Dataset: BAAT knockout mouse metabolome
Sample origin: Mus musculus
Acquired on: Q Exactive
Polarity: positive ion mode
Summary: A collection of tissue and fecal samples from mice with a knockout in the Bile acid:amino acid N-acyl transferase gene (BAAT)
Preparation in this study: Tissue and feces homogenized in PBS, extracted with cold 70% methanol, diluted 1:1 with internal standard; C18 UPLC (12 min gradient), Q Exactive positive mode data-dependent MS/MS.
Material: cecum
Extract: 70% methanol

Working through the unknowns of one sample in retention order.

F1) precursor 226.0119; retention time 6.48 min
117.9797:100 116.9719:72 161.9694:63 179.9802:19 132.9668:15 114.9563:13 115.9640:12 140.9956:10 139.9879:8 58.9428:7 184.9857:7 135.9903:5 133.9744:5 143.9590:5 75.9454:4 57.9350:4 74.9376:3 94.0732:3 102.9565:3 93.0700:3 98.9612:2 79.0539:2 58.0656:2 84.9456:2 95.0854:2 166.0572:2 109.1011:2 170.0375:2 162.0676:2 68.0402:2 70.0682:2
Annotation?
Likely inorganic or metal-containing ion.

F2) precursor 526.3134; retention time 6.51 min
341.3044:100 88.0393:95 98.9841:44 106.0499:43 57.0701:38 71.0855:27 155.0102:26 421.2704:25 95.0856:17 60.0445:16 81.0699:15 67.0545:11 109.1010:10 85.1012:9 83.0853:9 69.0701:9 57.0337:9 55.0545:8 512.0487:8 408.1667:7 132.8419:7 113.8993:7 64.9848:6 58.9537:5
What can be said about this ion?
A weak lead: LPS 18:0, C24H48NO9P, [M+H]+.
Fragment ions: 55.0545: C4H7+; 57.0337: C3H5O+; 57.0701: C4H9+; 60.0445: C2H6NO+; 67.0545: C5H7+; 69.0701: C5H9+; 71.0855: C5H11+; 81.0699: C6H9+; 83.0853: C6H11+; 85.1012: C6H13+; 88.0393: C3H6NO2+; 95.0856: C7H11+; 98.9841: H4O4P+; 106.0499: C3H8NO3+; 109.1010: C8H13+; 155.0102: C3H8O5P+; 341.3044: C21H41O3+; 421.2704: C21H42O6P+

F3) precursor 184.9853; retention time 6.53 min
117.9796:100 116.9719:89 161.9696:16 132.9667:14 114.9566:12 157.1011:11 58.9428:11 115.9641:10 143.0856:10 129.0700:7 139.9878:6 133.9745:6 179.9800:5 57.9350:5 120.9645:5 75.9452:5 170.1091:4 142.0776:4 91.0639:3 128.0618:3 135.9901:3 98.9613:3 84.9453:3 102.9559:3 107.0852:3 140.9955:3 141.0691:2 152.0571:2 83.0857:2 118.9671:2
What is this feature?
Likely inorganic or metal-containing ion.

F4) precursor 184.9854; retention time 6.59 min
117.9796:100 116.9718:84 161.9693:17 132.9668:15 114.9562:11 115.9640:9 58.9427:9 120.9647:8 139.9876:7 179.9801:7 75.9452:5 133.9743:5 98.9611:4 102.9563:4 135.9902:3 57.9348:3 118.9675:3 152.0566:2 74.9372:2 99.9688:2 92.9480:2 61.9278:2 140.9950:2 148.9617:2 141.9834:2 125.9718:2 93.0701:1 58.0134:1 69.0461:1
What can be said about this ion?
Likely inorganic or metal-containing ion.

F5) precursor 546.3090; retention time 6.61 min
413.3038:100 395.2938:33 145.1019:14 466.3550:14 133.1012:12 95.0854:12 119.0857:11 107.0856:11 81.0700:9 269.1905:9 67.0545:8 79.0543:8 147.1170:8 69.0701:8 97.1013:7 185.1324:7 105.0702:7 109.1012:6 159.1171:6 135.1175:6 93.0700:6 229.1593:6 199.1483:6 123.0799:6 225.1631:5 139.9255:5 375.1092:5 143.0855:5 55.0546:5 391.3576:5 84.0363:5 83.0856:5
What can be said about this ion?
Ion C27H48NO8S+, likely [M+NH4]+ of C27H44O8S; structure open.

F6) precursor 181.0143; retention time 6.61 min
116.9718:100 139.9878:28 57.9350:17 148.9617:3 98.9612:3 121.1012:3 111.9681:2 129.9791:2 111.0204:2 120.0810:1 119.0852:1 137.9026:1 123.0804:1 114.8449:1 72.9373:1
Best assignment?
Likely inorganic or metal-containing ion.

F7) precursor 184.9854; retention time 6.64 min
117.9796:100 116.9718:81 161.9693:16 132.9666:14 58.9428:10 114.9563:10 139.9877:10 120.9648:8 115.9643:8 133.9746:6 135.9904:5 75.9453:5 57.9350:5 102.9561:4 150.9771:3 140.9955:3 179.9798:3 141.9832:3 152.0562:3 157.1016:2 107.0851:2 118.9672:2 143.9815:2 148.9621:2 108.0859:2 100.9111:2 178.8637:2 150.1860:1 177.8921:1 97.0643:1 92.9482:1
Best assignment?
Likely inorganic or metal-containing ion.

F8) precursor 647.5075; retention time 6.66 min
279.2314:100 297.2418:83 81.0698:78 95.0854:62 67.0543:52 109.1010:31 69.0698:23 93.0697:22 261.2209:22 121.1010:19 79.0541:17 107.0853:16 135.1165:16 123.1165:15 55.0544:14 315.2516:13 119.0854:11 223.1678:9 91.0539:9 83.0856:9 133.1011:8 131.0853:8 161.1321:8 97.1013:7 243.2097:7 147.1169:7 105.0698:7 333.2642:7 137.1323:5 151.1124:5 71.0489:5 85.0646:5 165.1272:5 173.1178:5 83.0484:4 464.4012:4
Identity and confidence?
Tentative composition C36H71O9+. Another ion of the same compound would help confirm this.
Fragment ions: 55.0544: C4H7+; 67.0543: C5H7+; 69.0698: C5H9+; 71.0489: C4H7O+; 79.0541: C6H7+; 81.0698: C6H9+; 83.0484: C5H7O+; 83.0856: C6H11+; 85.0646: C5H9O+; 91.0539: C7H7+; 93.0697: C7H9+; 95.0854: C7H11+; 97.1013: C7H13+; 105.0698: C8H9+; 107.0853: C8H11+; 109.1010: C8H13+; 119.0854: C9H11+; 121.1010: C9H13+; 123.1165: C9H15+; 131.0853: C10H11+; 133.1011: C10H13+; 135.1165: C10H15+; 137.1323: C10H17+; 147.1169: C11H15+; 151.1124: C10H15O+; 161.1321: C12H17+; 165.1272: C11H17O+; 173.1178: C9H17O3+; 243.2097: C18H27+; 261.2209: C18H29O+; 279.2314: C18H31O2+; 297.2418: C18H33O3+; 315.2516: C18H35O4+; 333.2642: C18H37O5+

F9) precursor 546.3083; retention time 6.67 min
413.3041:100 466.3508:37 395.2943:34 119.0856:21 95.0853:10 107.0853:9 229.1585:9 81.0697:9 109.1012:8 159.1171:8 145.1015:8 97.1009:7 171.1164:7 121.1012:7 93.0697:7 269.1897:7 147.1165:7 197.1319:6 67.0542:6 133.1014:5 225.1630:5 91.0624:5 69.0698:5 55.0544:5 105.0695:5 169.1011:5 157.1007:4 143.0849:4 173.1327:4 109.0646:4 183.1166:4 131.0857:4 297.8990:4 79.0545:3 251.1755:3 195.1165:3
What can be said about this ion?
Composition C27H48NO8S+; not identified further. Some main peaks are unassigned, so the spectrum may be mixed.

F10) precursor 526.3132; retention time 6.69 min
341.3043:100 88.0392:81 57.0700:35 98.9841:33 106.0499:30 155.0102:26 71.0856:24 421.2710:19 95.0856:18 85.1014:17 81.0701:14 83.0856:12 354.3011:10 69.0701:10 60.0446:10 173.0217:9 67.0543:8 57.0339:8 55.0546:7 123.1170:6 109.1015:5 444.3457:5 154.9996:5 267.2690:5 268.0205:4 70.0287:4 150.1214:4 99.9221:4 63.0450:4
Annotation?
A weak lead: LPS 18:0, C24H48NO9P, [M+H]+.
Fragment ions: 55.0546: C4H7+; 57.0339: C3H5O+; 57.0700: C4H9+; 60.0446: C2H6NO+; 67.0543: C5H7+; 69.0701: C5H9+; 70.0287: C3H4NO+; 71.0856: C5H11+; 81.0701: C6H9+; 83.0856: C6H11+; 85.1014: C6H13+; 88.0392: C3H6NO2+; 95.0856: C7H11+; 98.9841: H4O4P+; 106.0499: C3H8NO3+; 109.1015: C8H13+; 123.1170: C9H15+; 155.0102: C3H8O5P+; 173.0217: C3H10O6P+; 267.2690: C18H35O+; 268.0205: C7H11NO8P+; 341.3043: C21H41O3+; 354.3011: C21H40NO3+; 421.2710: C21H42O6P+

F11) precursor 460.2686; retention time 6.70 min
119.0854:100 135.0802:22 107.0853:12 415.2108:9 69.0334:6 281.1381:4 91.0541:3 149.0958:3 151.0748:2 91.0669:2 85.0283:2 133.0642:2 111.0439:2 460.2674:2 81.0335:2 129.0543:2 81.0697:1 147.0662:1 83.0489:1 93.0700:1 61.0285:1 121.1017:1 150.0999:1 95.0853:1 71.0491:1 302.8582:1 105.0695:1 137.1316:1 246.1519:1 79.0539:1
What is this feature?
Tentative composition C26H38NO6+. This scan alone may not settle the call.
Fragment ions: 69.0334: C4H5O+; 107.0853: C8H11+; 119.0854: C9H11+; 135.0802: C9H11O+; 415.2108: C24H31O6+ (C2H7N lost); 460.2674: C26H38NO6+ (precursor)

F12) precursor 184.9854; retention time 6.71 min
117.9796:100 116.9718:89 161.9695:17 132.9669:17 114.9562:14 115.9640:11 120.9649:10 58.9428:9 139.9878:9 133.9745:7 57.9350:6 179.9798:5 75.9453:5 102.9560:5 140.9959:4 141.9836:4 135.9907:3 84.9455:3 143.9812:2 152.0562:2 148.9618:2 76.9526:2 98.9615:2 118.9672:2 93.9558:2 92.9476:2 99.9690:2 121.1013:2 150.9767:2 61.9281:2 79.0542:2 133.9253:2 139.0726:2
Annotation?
Likely inorganic or metal-containing ion.

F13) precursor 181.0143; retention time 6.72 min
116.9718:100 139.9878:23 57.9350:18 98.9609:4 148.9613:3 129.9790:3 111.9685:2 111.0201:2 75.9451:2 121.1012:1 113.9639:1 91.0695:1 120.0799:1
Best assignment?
Likely inorganic or metal-containing ion.

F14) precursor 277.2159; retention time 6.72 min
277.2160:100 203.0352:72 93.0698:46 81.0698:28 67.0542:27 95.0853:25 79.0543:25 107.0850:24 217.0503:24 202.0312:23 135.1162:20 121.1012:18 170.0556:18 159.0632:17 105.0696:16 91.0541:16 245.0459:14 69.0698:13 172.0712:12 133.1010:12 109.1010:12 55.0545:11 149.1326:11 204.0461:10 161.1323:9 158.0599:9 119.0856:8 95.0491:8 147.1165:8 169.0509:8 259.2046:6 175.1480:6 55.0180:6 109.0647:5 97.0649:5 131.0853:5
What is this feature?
Composition C18H29O2+; not identified further.
Fragment ions: 55.0180: C3H3O+; 55.0545: C4H7+; 67.0542: C5H7+; 69.0698: C5H9+; 79.0543: C6H7+; 81.0698: C6H9+; 91.0541: C7H7+; 93.0698: C7H9+; 95.0491: C6H7O+; 95.0853: C7H11+; 97.0649: C6H9O+; 105.0696: C8H9+; 107.0850: C8H11+; 109.0647: C7H9O+; 109.1010: C8H13+; 119.0856: C9H11+; 121.1012: C9H13+; 131.0853: C10H11+; 133.1010: C10H13+; 135.1162: C10H15+; 147.1165: C11H15+; 149.1326: C11H17+; 161.1323: C12H17+; 175.1480: C13H19+; 259.2046: C18H27O+ (H2O lost); 277.2160: C18H29O2+ (precursor)

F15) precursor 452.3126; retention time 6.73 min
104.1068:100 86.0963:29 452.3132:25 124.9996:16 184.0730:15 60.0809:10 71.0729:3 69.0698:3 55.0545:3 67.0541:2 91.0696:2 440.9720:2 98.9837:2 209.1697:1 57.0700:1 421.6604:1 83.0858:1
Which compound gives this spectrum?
Ion C22H47NO6P+, likely [M+H]+ of C22H46NO6P; structure open. Likely class: Glycerophospholipids.
Fragment ions: 60.0809: C3H10N+; 86.0963: C5H12N+; 104.1068: C5H14NO+; 124.9996: C2H6O4P+; 184.0730: C5H15NO4P+; 452.3132: C22H47NO6P+ (precursor)
